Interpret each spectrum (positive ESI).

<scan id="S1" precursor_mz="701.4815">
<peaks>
<peak m_z="133.0860" h="1" ann="C6H13O3+"/>
<peak m_z="215.1273" h="1" ann="C11H19O4+"/>
<peak m_z="309.2782" h="3" ann="C20H37O2+"/>
<peak m_z="310.2834" h="1"/>
<peak m_z="311.2960" h="1"/>
<peak m_z="419.2240" h="1" ann="C18H36NaO9+"/>
<peak m_z="699.4675" h="1"/>
<peak m_z="699.9452" h="1"/>
<peak m_z="701.4807" h="100" ann="C36H70NaO11+ precursor"/>
</peaks>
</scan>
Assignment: [M+Na]+ of C36H70O11; a weak lead is CCCCCCCCC=CCCCCCCCC(=O)OCCOCCOCCOCCOCCOCCOCCOCCOCCO or something close to it. Estimated probability 0.63. RT = 7.5 min.
Chance of each structure for C36H70O11 [M+Na]+: CCCCCCCCC=CCCCCCCCC(=O)OCCOCCOCCOCCOCCOCCOCCOCCOCCO: 63%; none of these: 37%

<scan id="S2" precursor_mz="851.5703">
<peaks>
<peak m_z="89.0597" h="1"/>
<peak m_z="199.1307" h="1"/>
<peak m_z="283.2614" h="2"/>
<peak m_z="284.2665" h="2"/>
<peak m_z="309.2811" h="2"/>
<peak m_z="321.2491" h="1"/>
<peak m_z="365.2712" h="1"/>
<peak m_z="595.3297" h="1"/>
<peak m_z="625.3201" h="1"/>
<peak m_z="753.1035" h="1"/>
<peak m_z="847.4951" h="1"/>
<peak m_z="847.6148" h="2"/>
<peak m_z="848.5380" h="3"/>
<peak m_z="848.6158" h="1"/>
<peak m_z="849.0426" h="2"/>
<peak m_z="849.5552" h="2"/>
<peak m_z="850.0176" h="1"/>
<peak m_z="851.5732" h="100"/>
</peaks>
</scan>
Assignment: Ion formula probably C42H84NaO15+. Another ion of the same compound would help confirm this. RT = 7.3 min

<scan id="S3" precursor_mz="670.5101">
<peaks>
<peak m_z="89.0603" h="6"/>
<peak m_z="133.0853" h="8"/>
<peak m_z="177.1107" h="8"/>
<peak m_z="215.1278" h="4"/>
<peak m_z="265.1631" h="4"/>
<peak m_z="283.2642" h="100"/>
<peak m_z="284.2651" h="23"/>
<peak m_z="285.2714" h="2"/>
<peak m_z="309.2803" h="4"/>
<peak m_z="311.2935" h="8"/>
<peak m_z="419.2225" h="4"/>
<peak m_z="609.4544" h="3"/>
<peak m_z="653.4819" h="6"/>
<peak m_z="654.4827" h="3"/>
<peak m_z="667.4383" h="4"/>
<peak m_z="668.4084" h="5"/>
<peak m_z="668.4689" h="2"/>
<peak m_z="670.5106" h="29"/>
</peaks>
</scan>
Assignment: Ion formula probably C34H72NO11+. Another ion of the same compound would help confirm this. RT = 7.3 min

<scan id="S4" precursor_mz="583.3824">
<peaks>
<peak m_z="87.0446" h="2" ann="C4H7O2+"/>
<peak m_z="89.0596" h="8" ann="C4H9O2+"/>
<peak m_z="102.0666" h="1"/>
<peak m_z="133.0858" h="7" ann="C6H13O3+"/>
<peak m_z="155.0998" h="1"/>
<peak m_z="177.1110" h="3" ann="C8H17O4+"/>
<peak m_z="221.1370" h="2" ann="C10H21O5+"/>
<peak m_z="283.2633" h="8" ann="C18H35O2+"/>
<peak m_z="309.2796" h="2" ann="C20H37O2+"/>
<peak m_z="311.2961" h="16"/>
<peak m_z="312.2966" h="5"/>
<peak m_z="319.1380" h="6" ann="C14H23O8+"/>
<peak m_z="525.3732" h="3" ann="C28H54NaO7+ loss of C2H2O2"/>
<peak m_z="526.3820" h="2"/>
<peak m_z="565.4214" h="1"/>
<peak m_z="573.3906" h="2"/>
<peak m_z="581.3478" h="3"/>
<peak m_z="583.3811" h="100" ann="C30H56NaO9+ precursor"/>
</peaks>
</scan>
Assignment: Ion formula probably C30H56NaO9+. Estimated probability 0.68. RT = 7.4 min.
Chance of each structure for C30H56O9 [M+Na]+: CCCCCCCCC=CCCCCCCCC(=O)OCCOCCOCCOCCOCCOCC(=O)O (in silico): 19%; none of these: 81%

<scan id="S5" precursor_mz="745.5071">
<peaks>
<peak m_z="89.0592" h="1" ann="C4H9O2+"/>
<peak m_z="215.1348" h="1"/>
<peak m_z="283.2635" h="1" ann="C18H35O2+"/>
<peak m_z="309.2784" h="3" ann="C20H37O2+"/>
<peak m_z="310.2795" h="1"/>
<peak m_z="463.2515" h="1"/>
<peak m_z="464.2521" h="1"/>
<peak m_z="741.5547" h="1"/>
<peak m_z="742.5435" h="1"/>
<peak m_z="743.4828" h="1"/>
<peak m_z="743.9625" h="1"/>
<peak m_z="745.5061" h="100" ann="C38H74NaO12+ precursor"/>
</peaks>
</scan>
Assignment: Ion formula probably C38H74NaO12+. Estimated probability 0.74. RT = 7.4 min.
Chance of each structure for C38H74O12 [M+Na]+: CCCCCCCCC=CCCCCCCCC(=O)OCCOCCOCCOCCOCCOCCOCCOCCOCCOCCO (in silico): 14%; none of these: 86%

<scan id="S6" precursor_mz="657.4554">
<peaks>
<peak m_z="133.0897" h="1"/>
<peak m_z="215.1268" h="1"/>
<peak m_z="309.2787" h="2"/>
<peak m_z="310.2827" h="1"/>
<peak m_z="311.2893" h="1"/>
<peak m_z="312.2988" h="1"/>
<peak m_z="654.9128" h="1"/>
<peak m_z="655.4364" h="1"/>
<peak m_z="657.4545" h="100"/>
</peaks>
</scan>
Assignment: Ion formula probably C34H66NaO10+. A better scan would help confirm this. RT = 7.5 min

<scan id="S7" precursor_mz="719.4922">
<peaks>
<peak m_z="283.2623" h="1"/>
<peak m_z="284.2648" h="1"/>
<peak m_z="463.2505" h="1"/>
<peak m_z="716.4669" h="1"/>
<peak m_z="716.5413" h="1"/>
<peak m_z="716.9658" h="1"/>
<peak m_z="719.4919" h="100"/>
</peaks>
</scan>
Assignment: Ion formula probably C36H72NaO12+. A better scan would help confirm this. RT = 7.3 min

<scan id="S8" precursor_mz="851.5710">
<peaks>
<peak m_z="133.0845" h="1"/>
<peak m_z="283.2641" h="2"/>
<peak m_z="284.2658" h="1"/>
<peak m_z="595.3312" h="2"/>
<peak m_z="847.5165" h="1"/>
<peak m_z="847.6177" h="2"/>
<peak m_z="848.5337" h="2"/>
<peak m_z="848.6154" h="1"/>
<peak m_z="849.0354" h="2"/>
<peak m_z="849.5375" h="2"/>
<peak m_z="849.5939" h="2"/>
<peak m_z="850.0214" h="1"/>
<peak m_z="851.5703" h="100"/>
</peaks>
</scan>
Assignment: Ion formula probably C42H84NaO15+. Another ion of the same compound would help confirm this. RT = 7.3 min

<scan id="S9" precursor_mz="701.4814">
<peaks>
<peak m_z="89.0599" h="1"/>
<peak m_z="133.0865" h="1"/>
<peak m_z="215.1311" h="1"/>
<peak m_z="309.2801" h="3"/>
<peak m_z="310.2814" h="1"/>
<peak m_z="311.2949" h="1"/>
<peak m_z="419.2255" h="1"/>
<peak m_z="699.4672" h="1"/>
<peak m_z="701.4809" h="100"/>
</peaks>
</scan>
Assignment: Ion formula probably C36H70NaO11+. RT = 7.4 min

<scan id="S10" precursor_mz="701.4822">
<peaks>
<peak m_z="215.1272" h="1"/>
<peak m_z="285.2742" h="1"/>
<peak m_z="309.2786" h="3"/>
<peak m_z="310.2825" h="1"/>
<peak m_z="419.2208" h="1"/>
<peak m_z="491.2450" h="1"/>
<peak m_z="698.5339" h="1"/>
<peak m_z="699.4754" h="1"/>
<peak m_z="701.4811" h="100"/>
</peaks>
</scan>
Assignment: [M+Na]+ of C36H70O11; probably CCCCCCCCC=CCCCCCCCC(=O)OCCOCCOCCOCCOCCOCCOCCOCCOCCO or a near isomer. RT = 7.5 min

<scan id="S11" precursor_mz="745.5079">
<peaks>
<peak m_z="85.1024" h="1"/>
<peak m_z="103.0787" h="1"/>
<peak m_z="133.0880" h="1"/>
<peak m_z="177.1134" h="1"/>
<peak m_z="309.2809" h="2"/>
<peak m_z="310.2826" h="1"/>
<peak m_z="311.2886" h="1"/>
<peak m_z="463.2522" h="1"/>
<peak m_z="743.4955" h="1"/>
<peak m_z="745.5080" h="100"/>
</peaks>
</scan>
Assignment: The ion is C38H74NaO12+. A better scan would help confirm this. RT = 7.4 min

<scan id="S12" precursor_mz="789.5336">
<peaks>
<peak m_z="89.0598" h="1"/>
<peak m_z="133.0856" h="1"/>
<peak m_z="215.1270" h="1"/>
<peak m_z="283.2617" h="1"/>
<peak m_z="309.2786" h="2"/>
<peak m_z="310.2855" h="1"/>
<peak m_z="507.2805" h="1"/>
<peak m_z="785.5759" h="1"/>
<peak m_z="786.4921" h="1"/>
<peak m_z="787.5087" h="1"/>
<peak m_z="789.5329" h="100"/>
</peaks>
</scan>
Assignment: Fragments with one fitting formula: 133.0856 C6H13O3+, 89.0598 C4H9O2+. No formula scored well. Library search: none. RT = 7.4 min

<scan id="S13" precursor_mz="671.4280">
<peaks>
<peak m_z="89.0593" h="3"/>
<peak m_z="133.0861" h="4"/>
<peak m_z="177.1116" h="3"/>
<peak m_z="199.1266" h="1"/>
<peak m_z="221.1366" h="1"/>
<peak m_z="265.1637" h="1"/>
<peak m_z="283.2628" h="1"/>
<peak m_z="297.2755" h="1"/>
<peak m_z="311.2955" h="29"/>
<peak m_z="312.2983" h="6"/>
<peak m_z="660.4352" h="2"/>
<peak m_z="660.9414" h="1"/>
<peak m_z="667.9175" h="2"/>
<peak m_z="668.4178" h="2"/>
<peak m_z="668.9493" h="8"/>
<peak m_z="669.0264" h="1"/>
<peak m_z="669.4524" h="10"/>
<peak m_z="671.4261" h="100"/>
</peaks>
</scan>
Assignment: Fragments with one fitting formula: 133.0861 C6H13O3+, 89.0593 C4H9O2+. No formula scored well. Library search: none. RT = 7.6 min

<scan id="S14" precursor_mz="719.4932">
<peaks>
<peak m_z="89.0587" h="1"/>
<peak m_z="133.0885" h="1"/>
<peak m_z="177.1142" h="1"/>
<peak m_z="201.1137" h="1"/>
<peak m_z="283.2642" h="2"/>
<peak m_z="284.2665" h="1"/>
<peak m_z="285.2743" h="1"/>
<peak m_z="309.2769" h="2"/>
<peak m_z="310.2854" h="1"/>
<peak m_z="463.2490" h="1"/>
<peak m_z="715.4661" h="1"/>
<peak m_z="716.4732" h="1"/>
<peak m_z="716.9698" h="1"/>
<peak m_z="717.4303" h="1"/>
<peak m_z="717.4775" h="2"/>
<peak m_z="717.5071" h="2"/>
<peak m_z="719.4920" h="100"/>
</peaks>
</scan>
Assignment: Ion formula probably C36H72NaO12+. A better scan would help confirm this. RT = 7.3 min

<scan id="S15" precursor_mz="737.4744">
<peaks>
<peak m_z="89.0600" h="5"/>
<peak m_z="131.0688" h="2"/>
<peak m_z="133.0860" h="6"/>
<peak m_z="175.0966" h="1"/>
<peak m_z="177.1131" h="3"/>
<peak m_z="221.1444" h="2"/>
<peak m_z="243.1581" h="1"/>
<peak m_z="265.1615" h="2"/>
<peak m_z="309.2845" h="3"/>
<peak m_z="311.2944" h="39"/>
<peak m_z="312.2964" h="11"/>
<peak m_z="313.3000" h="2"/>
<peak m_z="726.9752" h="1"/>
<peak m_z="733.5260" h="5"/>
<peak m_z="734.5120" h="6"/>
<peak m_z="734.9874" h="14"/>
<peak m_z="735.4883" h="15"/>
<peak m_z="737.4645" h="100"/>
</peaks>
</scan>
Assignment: Fragments with one fitting formula: 133.0860 C6H13O3+, 89.0600 C4H9O2+. No formula scored well. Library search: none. RT = 7.6 min

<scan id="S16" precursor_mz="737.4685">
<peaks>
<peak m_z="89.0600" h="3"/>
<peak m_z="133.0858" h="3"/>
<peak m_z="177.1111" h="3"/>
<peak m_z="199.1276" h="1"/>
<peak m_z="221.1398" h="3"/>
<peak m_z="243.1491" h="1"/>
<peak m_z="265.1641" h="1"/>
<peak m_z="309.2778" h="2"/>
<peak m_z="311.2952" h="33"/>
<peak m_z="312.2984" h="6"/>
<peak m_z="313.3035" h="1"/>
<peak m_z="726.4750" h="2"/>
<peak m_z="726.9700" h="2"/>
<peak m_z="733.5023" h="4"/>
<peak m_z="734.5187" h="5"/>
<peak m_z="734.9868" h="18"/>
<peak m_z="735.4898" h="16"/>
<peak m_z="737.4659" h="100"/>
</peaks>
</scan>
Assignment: Fragments with one fitting formula: 133.0858 C6H13O3+, 89.0600 C4H9O2+. No formula scored well. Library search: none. RT = 7.6 min

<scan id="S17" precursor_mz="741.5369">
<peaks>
<peak m_z="89.0588" h="5" ann="C4H9O2+"/>
<peak m_z="131.0705" h="3"/>
<peak m_z="133.0861" h="6" ann="C6H13O3+"/>
<peak m_z="177.1130" h="9"/>
<peak m_z="215.1293" h="2"/>
<peak m_z="221.1373" h="3"/>
<peak m_z="283.2628" h="100" ann="C18H35O2+"/>
<peak m_z="284.2673" h="21"/>
<peak m_z="309.1873" h="3"/>
<peak m_z="309.2774" h="3"/>
<peak m_z="415.3431" h="3"/>
<peak m_z="737.5286" h="3"/>
<peak m_z="738.4554" h="4"/>
<peak m_z="738.5290" h="4"/>
<peak m_z="739.4402" h="2"/>
<peak m_z="739.4825" h="3"/>
<peak m_z="741.5356" h="14" ann="C38H77O13+ precursor"/>
</peaks>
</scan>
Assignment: [M+H]+ of C38H76O13; a weak lead is CCCCCCCCCCCCCCCC(=O)OCCOCCOCCOCCOCCOCCOCCOCCOCCOCCOCCO or something close to it. Estimated probability 0.66. RT = 7.3 min.
Chance of each structure for C38H76O13 [M+H]+: CCCCCCCCCCCCCCCC(=O)OCCOCCOCCOCCOCCOCCOCCOCCOCCOCCOCCO: 66%; none of these: 34%

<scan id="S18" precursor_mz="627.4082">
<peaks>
<peak m_z="89.0586" h="8" ann="C4H9O2+"/>
<peak m_z="133.0854" h="15" ann="C6H13O3+"/>
<peak m_z="146.0948" h="2"/>
<peak m_z="155.0988" h="4"/>
<peak m_z="177.1119" h="8" ann="C8H17O4+"/>
<peak m_z="215.1277" h="4" ann="C11H19O4+"/>
<peak m_z="221.1381" h="6" ann="C10H21O5+"/>
<peak m_z="232.1304" h="2"/>
<peak m_z="283.2638" h="9" ann="C18H35O2+"/>
<peak m_z="309.2787" h="7" ann="C20H37O2+"/>
<peak m_z="311.2951" h="41" ann="C20H39O2+"/>
<peak m_z="312.2978" h="9"/>
<peak m_z="363.1621" h="6" ann="C14H28NaO9+"/>
<peak m_z="569.3983" h="4"/>
<peak m_z="570.4094" h="2"/>
<peak m_z="624.0352" h="5"/>
<peak m_z="625.3842" h="2"/>
<peak m_z="627.4078" h="100" ann="C32H60NaO10+ precursor"/>
</peaks>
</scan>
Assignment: [M+Na]+ of C32H60O10; a weak lead is Tween 80, CCCCCCCCC=CCCCCCCCC(=O)OCCOCC(OCCO)C1OCC(OCCO)C1OCCO or something close to it. A better scan would help confirm this. Estimated probability 0.66. RT = 7.4 min.
Chance of each structure for C32H60O10 [M+Na]+: Tween 80, CCCCCCCCC=CCCCCCCCC(=O)OCCOCC(OCCO)C1OCC(OCCO)C1OCCO: 32%; CCCCCCCCC=CCCCCCCCC(=O)OCCOCC(OCCO)C1OC(OCCO)CC1OCCO: 10%; none of these: 58%

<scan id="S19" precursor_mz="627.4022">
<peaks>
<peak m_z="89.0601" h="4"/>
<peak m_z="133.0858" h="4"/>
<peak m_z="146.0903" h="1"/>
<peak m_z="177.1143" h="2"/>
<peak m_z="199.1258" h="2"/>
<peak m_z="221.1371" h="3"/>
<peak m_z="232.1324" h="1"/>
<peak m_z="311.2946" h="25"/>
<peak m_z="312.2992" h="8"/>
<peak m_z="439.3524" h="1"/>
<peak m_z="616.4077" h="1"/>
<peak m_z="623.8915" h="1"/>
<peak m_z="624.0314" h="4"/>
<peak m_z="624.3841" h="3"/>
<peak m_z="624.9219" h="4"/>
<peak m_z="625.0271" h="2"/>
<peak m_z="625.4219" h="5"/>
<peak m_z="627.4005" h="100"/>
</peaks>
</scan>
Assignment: Fragments with one fitting formula: 133.0858 C6H13O3+, 89.0601 C4H9O2+. No formula scored well. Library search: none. RT = 7.6 min

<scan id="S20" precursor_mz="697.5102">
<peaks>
<peak m_z="89.0595" h="3"/>
<peak m_z="133.0848" h="7" ann="C6H13O3+"/>
<peak m_z="177.1143" h="4"/>
<peak m_z="283.2631" h="100" ann="C18H35O2+"/>
<peak m_z="284.2680" h="23"/>
<peak m_z="309.2806" h="5"/>
<peak m_z="693.4966" h="3"/>
<peak m_z="694.4478" h="3"/>
<peak m_z="694.5001" h="3"/>
<peak m_z="695.4527" h="2"/>
<peak m_z="695.9386" h="3"/>
<peak m_z="697.5071" h="10" ann="C36H73O12+ precursor"/>
</peaks>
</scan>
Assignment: Ion formula probably C36H73O12+. Another ion of the same compound would help confirm this. Estimated probability 0.80. RT = 7.3 min

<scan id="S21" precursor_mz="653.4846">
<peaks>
<peak m_z="89.0592" h="5" ann="C4H9O2+"/>
<peak m_z="133.0862" h="5" ann="C6H13O3+"/>
<peak m_z="177.1123" h="4"/>
<peak m_z="283.2637" h="100" ann="C18H35O2+"/>
<peak m_z="284.2665" h="22"/>
<peak m_z="285.2694" h="2"/>
<peak m_z="309.2819" h="3"/>
<peak m_z="415.3413" h="2"/>
<peak m_z="650.4231" h="3"/>
<peak m_z="653.4828" h="11" ann="C34H69O11+ precursor"/>
</peaks>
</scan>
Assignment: [M+H]+ of C34H68O11; a weak lead is CCCCCCCCCCCCCCCC(=O)OCCOCCOCCOCCOCCOCCOCCOCCOCCO or something close to it. Estimated probability 0.64. RT = 7.3 min.
Chance of each structure for C34H68O11 [M+H]+: CCCCCCCCCCCCCCCC(=O)OCCOCCOCCOCCOCCOCCOCCOCCOCCO: 64%; none of these: 36%

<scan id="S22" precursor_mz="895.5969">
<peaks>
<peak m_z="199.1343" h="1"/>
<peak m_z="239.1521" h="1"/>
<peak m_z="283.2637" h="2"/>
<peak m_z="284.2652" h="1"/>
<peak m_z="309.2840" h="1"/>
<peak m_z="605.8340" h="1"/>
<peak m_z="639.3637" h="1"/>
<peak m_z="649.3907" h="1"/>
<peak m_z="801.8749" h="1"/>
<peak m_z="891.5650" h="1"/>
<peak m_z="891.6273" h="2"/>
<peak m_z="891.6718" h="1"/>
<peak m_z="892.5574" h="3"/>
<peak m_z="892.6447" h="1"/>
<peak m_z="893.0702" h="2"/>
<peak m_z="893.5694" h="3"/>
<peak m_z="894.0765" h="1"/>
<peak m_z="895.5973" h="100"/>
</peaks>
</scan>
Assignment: Ion formula probably C44H88NaO16+. Another ion of the same compound would help confirm this. RT = 7.3 min

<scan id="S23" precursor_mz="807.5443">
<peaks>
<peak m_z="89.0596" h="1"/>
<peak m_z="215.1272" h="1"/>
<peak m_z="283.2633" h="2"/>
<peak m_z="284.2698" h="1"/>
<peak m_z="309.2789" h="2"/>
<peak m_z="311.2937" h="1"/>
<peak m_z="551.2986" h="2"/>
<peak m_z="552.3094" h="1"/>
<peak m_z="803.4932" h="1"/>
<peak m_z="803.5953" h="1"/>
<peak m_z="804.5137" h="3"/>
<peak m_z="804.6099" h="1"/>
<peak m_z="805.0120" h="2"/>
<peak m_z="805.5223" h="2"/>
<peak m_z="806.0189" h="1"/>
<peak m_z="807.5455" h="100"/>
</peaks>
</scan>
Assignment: Ion formula probably C40H80NaO14+. Another ion of the same compound would help confirm this. RT = 7.3 min

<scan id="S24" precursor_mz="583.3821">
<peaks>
<peak m_z="87.0433" h="2" ann="C4H7O2+"/>
<peak m_z="89.0598" h="10" ann="C4H9O2+"/>
<peak m_z="124.0815" h="2"/>
<peak m_z="133.0857" h="11" ann="C6H13O3+"/>
<peak m_z="146.0958" h="2"/>
<peak m_z="155.0988" h="3"/>
<peak m_z="166.0917" h="3"/>
<peak m_z="177.1129" h="8"/>
<peak m_z="199.1269" h="3"/>
<peak m_z="221.1375" h="3" ann="C10H21O5+"/>
<peak m_z="254.1464" h="2"/>
<peak m_z="283.2655" h="5"/>
<peak m_z="309.2760" h="4" ann="C18H38NaO2+"/>
<peak m_z="311.2935" h="36" ann="C20H39O2+"/>
<peak m_z="312.2978" h="10"/>
<peak m_z="319.1349" h="6" ann="C12H24NaO8+"/>
<peak m_z="581.3627" h="2"/>
<peak m_z="583.3813" h="100" ann="C30H56NaO9+ precursor"/>
</peaks>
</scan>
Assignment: Ion formula probably C30H56NaO9+. Estimated probability 0.68. RT = 7.5 min.
Chance of each structure for C30H56O9 [M+Na]+: CCCCCCCCC=CCCCCCCCC(=O)OCCOCCOCCOCCOCCOCC(=O)O (in silico): 19%; none of these: 81%

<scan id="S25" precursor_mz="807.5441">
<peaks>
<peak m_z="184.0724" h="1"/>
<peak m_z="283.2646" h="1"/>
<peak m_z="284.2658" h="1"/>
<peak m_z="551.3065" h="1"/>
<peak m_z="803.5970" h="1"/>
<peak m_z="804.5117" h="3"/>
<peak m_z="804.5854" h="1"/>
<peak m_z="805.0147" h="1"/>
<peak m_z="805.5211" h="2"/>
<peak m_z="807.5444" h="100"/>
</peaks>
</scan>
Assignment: Ion formula probably C40H80NaO14+. Another ion of the same compound would help confirm this. RT = 7.3 min
